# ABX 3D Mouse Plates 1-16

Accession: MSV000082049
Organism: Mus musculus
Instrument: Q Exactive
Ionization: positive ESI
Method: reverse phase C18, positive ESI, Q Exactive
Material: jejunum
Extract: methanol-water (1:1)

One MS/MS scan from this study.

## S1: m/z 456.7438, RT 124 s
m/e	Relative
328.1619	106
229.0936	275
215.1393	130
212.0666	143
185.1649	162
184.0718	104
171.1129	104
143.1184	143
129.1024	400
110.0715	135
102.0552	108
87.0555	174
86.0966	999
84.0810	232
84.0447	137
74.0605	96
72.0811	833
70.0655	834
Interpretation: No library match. No formula scored well. Low-mass fragments fit 171.1129 C8H15N2O2+, 143.1184 C7H15N2O+, 110.0715 C5H8N3+, 102.0552 C4H8NO2+, 87.0555 C3H7N2O+, 86.0966 C5H12N+, 84.0810 C5H10N+, 84.0447 C4H6NO+, 74.0605 C3H8NO+, 72.0811 C4H10N+, 70.0655 C4H8N+.
